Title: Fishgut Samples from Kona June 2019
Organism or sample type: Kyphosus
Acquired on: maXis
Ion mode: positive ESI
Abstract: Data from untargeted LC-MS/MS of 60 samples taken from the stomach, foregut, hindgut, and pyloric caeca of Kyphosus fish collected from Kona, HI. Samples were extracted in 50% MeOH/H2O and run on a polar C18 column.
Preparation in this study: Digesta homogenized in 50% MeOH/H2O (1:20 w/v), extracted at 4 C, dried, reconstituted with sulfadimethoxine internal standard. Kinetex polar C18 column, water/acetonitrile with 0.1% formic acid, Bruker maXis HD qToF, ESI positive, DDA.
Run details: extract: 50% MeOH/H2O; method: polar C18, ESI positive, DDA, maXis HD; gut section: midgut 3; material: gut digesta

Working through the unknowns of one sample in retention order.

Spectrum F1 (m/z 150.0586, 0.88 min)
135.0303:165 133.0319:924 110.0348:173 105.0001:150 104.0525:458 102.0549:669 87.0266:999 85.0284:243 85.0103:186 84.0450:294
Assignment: [M+H]+ of C5H11NO2S; best candidate, uncertain: Methionine, CSCCC(N)C(=O)O. Likely class: Carboxylic acids and derivatives.
Chance of each structure for C5H11NO2S [M+H]+: Methionine, CSCCC(N)C(=O)O: 62% | other: 38%
Peak assignments: 133.0319: C5H9O2S+ loss of NH3 | 105.0001: C3H5O2S+ loss of C2H7N | 104.0525: C4H10NS+ loss of CH2O2 | 102.0549: C4H8NO2+ loss of CH4S | 87.0266: C4H7S+ loss of CH5NO2 | 85.0284: C4H5O2+ loss of CH7NS | 85.0103: C4H5S+ loss of CH7NO2 | 84.0450: C4H6NO+ loss of CH6OS

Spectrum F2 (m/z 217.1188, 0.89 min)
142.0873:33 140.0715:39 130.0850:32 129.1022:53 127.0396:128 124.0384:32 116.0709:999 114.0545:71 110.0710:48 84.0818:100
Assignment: Likely formula C9H16N2O4 ([M+H]+, ion C9H17N2O4+). Likely class: Carboxylic acids and derivatives.
Peak assignments: 129.1022: C6H13N2O+ loss of C3H4O3 | 127.0396: C6H7O3+ loss of C3H10N2O | 116.0709: C5H10NO2+ | 114.0545: C5H8NO2+ | 84.0818: C5H10N+

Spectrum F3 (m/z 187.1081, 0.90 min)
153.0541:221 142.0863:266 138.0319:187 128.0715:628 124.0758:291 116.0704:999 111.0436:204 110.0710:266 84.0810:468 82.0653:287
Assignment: Likely formula C8H14N2O3 ([M+H]+, ion C8H15N2O3+). Likely class: Carboxylic acids and derivatives.
Chance of each structure for C8H14N2O3 [M+H]+: Alanyl-proline, CC(N)C(=O)N1CCCC1C(=O)O: 11% | 1-[2-(methylamino)acetyl]pyrrolidine-2-carboxylic acid, CNCC(=O)N1CCCC1C(=O)O: 3% | other: 86%
Peak assignments: 142.0863: C7H12NO2+ loss of CH3NO | 128.0715: C6H10NO2+ loss of C2H5NO | 124.0758: C7H10NO+ loss of CH5NO2 | 116.0704: C5H10NO2+ loss of C3H5NO | 111.0436: C6H7O2+ loss of C2H8N2O | 84.0810: C5H10N+ | 82.0653: C5H8N+

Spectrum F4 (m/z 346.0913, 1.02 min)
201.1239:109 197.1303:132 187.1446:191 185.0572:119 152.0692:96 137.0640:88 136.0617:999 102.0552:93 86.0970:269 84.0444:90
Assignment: Candidate ion formulas, none certain: C11H17N5O6P+, score 0.12. Low-mass fragments fit 136.0617 C5H6N5+, 102.0552 C4H8NO2+, 86.0970 C5H12N+, 84.0444 C4H6NO+.

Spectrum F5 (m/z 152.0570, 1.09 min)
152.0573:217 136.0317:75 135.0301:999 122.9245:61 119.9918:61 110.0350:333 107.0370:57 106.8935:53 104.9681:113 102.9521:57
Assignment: Composition C5H6N5O+; not identified further. Likely class: Imidazopyrimidines. A better scan would help confirm this.
Peak assignments: 152.0573: C5H6N5O+ (precursor) | 135.0301: C5H3N4O+ loss of NH3 | 110.0350: C4H4N3O+ loss of CH2N2

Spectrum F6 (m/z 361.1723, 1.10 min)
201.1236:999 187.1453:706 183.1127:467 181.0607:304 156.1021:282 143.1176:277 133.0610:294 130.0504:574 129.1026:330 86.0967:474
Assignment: Likely formula C14H24N4O7 ([M+H]+, ion C14H25N4O7+).
Peak assignments: 201.1236: C9H17N2O3+ | 183.1127: C9H15N2O2+ | 181.0607: C8H9N2O3+ | 156.1021: C8H14NO2+ | 143.1176: C7H15N2O+ | 133.0610: C4H9N2O3+ | 130.0504: C5H8NO3+ | 129.1026: C6H13N2O+ | 86.0967: C5H12N+

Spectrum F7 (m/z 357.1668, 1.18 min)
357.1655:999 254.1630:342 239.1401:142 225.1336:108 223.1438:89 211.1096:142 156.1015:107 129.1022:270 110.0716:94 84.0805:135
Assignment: Mass differences fit C6H10O4 to 211.1096. Low-mass fragments fit 129.1022 C6H13N2O+, 110.0716 C5H8N3+, 84.0805 C5H10N+.

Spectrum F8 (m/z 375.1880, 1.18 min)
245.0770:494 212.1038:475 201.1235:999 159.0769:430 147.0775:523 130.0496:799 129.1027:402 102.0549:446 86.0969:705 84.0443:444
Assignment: Likely formula C15H26N4O7 ([M+H]+, ion C15H27N4O7+).
Peak assignments: 245.0770: C9H13N2O6+ | 212.1038: C9H14N3O3+ | 201.1235: C9H17N2O3+ | 159.0769: C6H11N2O3+ | 147.0775: C5H11N2O3+ | 130.0496: C5H8NO3+ | 129.1027: C6H13N2O+ | 102.0549: C4H8NO2+ | 86.0969: C5H12N+ | 84.0443: C4H6NO+

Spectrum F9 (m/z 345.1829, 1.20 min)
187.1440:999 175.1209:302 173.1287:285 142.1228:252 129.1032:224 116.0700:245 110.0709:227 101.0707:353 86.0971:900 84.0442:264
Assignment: Low-mass fragments fit 173.1287 C8H17N2O2+, 142.1228 C8H16NO+, 110.0709 C5H8N3+, 101.0707 C4H9N2O+, 86.0971 C5H12N+, 84.0442 C4H6NO+.

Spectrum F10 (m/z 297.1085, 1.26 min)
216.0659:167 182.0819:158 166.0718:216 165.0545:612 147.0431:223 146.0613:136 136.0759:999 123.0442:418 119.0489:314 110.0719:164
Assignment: Tentatively Aspartyltyrosine, NC(CC(=O)O)C(=O)NC(Cc1ccc(O)cc1)C(=O)O or a related isomer (C13H16N2O6, [M+H]+).
Chance of each structure for C13H16N2O6 [M+H]+: Aspartyltyrosine, NC(CC(=O)O)C(=O)NC(Cc1ccc(O)cc1)C(=O)O: 39% | NC(CC(=O)NC(Cc1ccc(O)cc1)C(=O)O)C(=O)O: 30% | other: 31%
Peak assignments: 216.0659: C12H10NO3+ loss of CH7NO3 | 182.0819: C9H12NO3+ | 166.0718: C5H12NO5+ | 165.0545: C9H9O3+ | 136.0759: C8H10NO+ | 123.0442: C7H7O2+ | 119.0489: C8H7O+

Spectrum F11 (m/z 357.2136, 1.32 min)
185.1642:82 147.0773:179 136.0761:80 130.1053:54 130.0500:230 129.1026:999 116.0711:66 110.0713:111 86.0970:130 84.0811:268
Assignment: Likely formula C16H28N4O5 ([M+H]+, ion C16H29N4O5+).
Peak assignments: 185.1642: C10H21N2O+ | 147.0773: C5H11N2O3+ | 136.0761: C8H10NO+ | 130.0500: C5H8NO3+ | 129.1026: C6H13N2O+ | 116.0711: C5H10NO2+ | 110.0713: C5H8N3+ | 86.0970: C5H12N+ | 84.0811: C5H10N+

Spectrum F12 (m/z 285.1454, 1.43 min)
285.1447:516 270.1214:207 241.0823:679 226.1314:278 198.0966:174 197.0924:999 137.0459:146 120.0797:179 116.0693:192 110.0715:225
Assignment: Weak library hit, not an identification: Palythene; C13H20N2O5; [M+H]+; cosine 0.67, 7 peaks. Low-mass fragments fit 137.0459 C5H5N4O+, 110.0715 C5H8N3+.

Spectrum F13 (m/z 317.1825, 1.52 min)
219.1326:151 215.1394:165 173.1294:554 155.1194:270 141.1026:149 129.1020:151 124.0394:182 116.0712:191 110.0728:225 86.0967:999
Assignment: Ion formula probably C13H25N4O5+. This spectrum alone may not be enough to confirm it.
Chance of each structure for C13H24N4O5 [M+H]+: Gln-Ala-Val, CC(NC(=O)C(N)CCC(N)=O)C(=O)NC(C(=O)O)C(C)C: 30% | other: 70%
Peak assignments: 215.1394: C10H19N2O3+ | 173.1294: C8H17N2O2+ | 141.1026: C7H13N2O+ | 129.1020: C6H13N2O+ | 124.0394: C6H6NO2+ | 116.0712: C5H10NO2+ | 86.0967: C5H12N+

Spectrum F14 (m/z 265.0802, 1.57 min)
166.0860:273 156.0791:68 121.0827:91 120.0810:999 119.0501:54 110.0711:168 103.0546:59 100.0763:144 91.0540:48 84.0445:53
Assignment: Ion formula probably C10H14N2NaO5+. This spectrum alone may not be enough to confirm it.
Chance of each structure for C10H14N2O5 [M+Na]+: Thymidine, Cc1cn(C2CC(O)C(CO)O2)c(=O)[nH]c1=O: 28% | other: 72%
Peak assignments: 166.0860: C9H12NO2+ loss of CH2NNaO3 | 156.0791: C9H11NNa+ | 120.0810: C8H10N+ | 119.0501: C8H7O+ | 103.0546: C8H7+ | 100.0763: C5H10NO+ | 91.0540: C7H7+ | 84.0445: C4H6NO+

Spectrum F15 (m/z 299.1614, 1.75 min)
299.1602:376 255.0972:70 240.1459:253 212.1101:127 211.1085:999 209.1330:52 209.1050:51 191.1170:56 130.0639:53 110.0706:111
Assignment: Ion formula probably C14H23N2O5+.
Peak assignments: 299.1602: C14H23N2O5+ (precursor) | 255.0972: C11H15N2O5+ loss of C3H8 | 211.1085: C10H15N2O3+ loss of C4H8O2

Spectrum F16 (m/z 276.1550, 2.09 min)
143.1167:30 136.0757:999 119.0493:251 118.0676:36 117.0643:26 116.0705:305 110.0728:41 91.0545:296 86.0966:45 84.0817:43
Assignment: Candidate ion formulas, none certain: C11H22N3O5+, score 0.12. Low-mass fragments fit 116.0705 C5H10NO2+, 91.0545 C7H7+.

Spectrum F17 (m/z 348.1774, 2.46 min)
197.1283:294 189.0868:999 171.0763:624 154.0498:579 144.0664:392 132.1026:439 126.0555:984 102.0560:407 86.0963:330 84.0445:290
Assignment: Tentatively Ser-Glu-Ile, CCC(C)C(NC(=O)C(CCC(=O)O)NC(=O)C(N)CO)C(=O)O or a related isomer (C14H25N3O7, [M+H]+).
Chance of each structure for C14H25N3O7 [M+H]+: Ser-Glu-Leu, CC(C)CC(NC(=O)C(CCC(=O)O)NC(=O)C(N)CO)C(=O)O: 12% | Ser-Glu-Ile, CCC(C)C(NC(=O)C(CCC(=O)O)NC(=O)C(N)CO)C(=O)O: 10% | other: 78%
Peak assignments: 197.1283: C10H17N2O2+ | 189.0868: C7H13N2O4+ | 171.0763: C7H11N2O3+ | 154.0498: C7H8NO3+ | 144.0664: C6H10NO3+ | 132.1026: C6H14NO2+ | 126.0555: C6H8NO2+ | 102.0560: C4H8NO2+ | 86.0963: C5H12N+ | 84.0445: C4H6NO+

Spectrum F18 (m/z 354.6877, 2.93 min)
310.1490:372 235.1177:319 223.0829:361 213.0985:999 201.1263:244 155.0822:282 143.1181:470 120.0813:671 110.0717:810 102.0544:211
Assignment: Low-mass fragments fit 143.1181 C7H15N2O+, 120.0813 C8H10N+, 102.0544 C4H8NO2+.

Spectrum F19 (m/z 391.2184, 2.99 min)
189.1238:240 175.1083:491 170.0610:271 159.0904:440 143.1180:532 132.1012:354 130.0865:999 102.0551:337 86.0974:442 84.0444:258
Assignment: Ion formula probably C16H31N4O7+.
Chance of each structure for C16H30N4O7 [M+H]+: CC(C)CC(NC(=O)CNC(=O)C(NC(=O)C(N)C(C)O)C(C)O)C(=O)O (in silico): 8% | CCC(C)C(NC(=O)CNC(=O)C(NC(=O)C(N)C(C)O)C(C)O)C(=O)O (in silico): 5% | other: 87%
Peak assignments: 189.1238: C8H17N2O3+ | 175.1083: C7H15N2O3+ | 170.0610: C11H8NO+ | 143.1180: C7H15N2O+ | 132.1012: C6H14NO2+ | 130.0865: C6H12NO2+ | 102.0551: C4H8NO2+ | 86.0974: C5H12N+ | 84.0444: C4H6NO+

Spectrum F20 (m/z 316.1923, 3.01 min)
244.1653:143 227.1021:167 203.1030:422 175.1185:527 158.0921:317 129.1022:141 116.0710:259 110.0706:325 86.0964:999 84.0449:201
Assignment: Low-mass fragments fit 116.0710 C5H10NO2+, 86.0964 C5H12N+, 84.0449 C4H6NO+.

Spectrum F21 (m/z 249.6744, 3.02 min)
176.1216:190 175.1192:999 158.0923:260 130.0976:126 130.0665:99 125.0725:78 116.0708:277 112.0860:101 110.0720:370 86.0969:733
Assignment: Unknown.

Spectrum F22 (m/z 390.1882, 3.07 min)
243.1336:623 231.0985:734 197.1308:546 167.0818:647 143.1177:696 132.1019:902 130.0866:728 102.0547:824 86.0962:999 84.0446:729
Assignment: Tentatively Glu-Glu-Ile, CCC(C)C(NC(=O)C(CCC(=O)O)NC(=O)C(N)CCC(=O)O)C(=O)O or a related isomer (C16H27N3O8, [M+H]+).
Chance of each structure for C16H27N3O8 [M+H]+: Glu-Glu-Leu, CC(C)CC(NC(=O)C(CCC(=O)O)NC(=O)C(N)CCC(=O)O)C(=O)O: 30% | Glu-Glu-Ile, CCC(C)C(NC(=O)C(CCC(=O)O)NC(=O)C(N)CCC(=O)O)C(=O)O: 8% | other: 62%
Peak assignments: 243.1336: C11H19N2O4+ | 231.0985: C9H15N2O5+ | 167.0818: C8H11N2O2+ | 143.1177: C7H15N2O+ | 132.1019: C6H14NO2+ | 130.0866: C6H12NO2+ | 102.0547: C4H8NO2+ | 86.0962: C5H12N+ | 84.0446: C4H6NO+

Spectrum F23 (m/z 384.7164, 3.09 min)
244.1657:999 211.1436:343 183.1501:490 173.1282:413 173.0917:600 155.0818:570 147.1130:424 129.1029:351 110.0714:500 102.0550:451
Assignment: Low-mass fragments fit 173.0917 C7H13N2O3+, 155.0818 C7H11N2O2+, 147.1130 C6H15N2O2+, 129.1029 C6H13N2O+, 110.0714 C5H8N3+, 102.0550 C4H8NO2+.

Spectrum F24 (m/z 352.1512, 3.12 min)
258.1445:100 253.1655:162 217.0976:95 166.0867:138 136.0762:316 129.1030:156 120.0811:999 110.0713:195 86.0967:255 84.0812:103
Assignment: Tentatively Asp-Ala-Phe, CC(NC(=O)C(N)CC(=O)O)C(=O)NC(Cc1ccccc1)C(=O)O or a related isomer (C16H21N3O6, [M+H]+).
Peak assignments: 217.0976: C12H13N2O2+ | 166.0867: C9H12NO2+ | 136.0762: C8H10NO+ | 129.1030: C6H13N2O+ | 120.0811: C8H10N+ | 110.0713: C5H8N3+ | 86.0967: C5H12N+ | 84.0812: C5H10N+

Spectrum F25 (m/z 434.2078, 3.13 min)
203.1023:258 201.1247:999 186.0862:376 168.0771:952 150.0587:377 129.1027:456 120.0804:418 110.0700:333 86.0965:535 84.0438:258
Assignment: Low-mass fragments fit 168.0771 C7H10N3O2+, 129.1027 C6H13N2O+, 120.0804 C8H10N+, 86.0965 C5H12N+, 84.0438 C4H6NO+.

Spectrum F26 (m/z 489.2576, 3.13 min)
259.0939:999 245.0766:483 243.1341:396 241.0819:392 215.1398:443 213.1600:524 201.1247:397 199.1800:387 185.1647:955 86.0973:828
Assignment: Unknown.

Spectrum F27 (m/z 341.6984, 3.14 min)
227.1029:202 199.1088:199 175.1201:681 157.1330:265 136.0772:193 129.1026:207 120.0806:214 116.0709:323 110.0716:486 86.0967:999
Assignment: Low-mass fragments fit 129.1026 C6H13N2O+, 120.0806 C8H10N+, 116.0709 C5H10NO2+, 110.0716 C5H8N3+, 86.0967 C5H12N+.

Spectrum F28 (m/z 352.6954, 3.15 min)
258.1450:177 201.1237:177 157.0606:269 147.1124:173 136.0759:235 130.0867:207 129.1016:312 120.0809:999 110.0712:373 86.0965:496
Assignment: Low-mass fragments fit 147.1124 C6H15N2O2+, 136.0759 C8H10NO+, 130.0867 C6H12NO2+, 120.0809 C8H10N+, 110.0712 C5H8N3+, 86.0965 C5H12N+.

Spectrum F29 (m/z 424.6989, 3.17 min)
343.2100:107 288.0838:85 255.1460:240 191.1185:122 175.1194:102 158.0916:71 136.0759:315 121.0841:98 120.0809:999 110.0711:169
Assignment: Low-mass fragments fit 136.0759 C8H10NO+, 120.0809 C8H10N+, 110.0711 C5H8N3+.

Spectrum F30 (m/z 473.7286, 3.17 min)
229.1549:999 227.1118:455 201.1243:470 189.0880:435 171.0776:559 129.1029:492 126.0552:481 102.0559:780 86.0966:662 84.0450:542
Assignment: Low-mass fragments fit 129.1029 C6H13N2O+, 126.0552 C6H8NO2+, 86.0966 C5H12N+, 84.0450 C4H6NO+.

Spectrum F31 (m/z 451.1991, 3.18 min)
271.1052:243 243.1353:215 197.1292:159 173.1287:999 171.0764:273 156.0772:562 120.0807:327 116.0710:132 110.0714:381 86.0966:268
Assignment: Low-mass fragments fit 173.1287 C8H17N2O2+, 171.0764 C7H11N2O3+, 156.0772 C6H10N3O2+, 120.0807 C8H10N+, 116.0710 C5H10NO2+, 110.0714 C5H8N3+, 86.0966 C5H12N+.

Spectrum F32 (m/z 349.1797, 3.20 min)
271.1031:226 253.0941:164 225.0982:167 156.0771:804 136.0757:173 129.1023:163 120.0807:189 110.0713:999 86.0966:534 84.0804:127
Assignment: Low-mass fragments fit 136.0757 C8H10NO+, 129.1023 C6H13N2O+, 120.0807 C8H10N+, 110.0713 C5H8N3+, 86.0966 C5H12N+, 84.0804 C5H10N+.

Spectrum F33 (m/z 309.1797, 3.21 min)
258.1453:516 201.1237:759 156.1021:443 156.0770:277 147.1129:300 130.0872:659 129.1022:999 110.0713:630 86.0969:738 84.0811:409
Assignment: Ion formula probably C16H25N2O4+. A better scan would help confirm this.
Peak assignments: 201.1237: C9H17N2O3+ | 156.1021: C8H14NO2+ | 147.1129: C6H15N2O2+ | 130.0872: C6H12NO2+ | 129.1022: C6H13N2O+ | 86.0969: C5H12N+ | 84.0811: C5H10N+

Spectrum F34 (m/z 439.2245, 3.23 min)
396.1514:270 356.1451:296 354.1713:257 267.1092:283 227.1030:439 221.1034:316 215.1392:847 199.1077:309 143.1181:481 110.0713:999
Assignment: Low-mass fragments fit 143.1181 C7H15N2O+, 110.0713 C5H8N3+.
